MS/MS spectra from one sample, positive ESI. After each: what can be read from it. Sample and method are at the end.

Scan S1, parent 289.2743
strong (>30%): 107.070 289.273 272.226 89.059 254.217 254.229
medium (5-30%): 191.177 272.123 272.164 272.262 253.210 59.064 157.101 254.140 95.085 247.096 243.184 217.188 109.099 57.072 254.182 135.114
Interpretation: Tentative composition C17H37O3+. tR 142 s.

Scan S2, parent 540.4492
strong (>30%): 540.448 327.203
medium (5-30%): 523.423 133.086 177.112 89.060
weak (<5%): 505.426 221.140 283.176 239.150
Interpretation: Likely formula C28H58O8 ([M+NH4]+, ion C28H62NO8+). Estimated probability 0.87. tR 148 s.
Structure candidates for C28H58O8 [M+NH4]+, most likely first: CCCCCCCCCCCCCCOCCOCCOCCOCCOCCOCCOCCO, p=0.26 | CCCCCCCCCCCCC(C)OCCOCCOCCOCCOCCOCCOCCO (in silico), p=0.06 | none of these, p=0.68
Peaks: 540.448 C28H62NO8+ (precursor) | 523.423 C28H59O8+ (NH3 lost) | 327.203 C14H31O8+

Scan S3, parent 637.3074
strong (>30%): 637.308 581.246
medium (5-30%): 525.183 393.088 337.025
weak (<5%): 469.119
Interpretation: Tentative composition C33H51O8P2+. This ion alone may not settle the call. tR 155 s.

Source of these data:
Sample origin: Homo sapiens
Study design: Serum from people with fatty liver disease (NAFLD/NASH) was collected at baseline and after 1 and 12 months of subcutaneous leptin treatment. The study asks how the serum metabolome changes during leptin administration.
Sample metadata: treatment: subcutaneous leptin; method: positive mode QTOF; material: serum; clinical group: fatty liver disease (NAFLD); time: 1 month
Title: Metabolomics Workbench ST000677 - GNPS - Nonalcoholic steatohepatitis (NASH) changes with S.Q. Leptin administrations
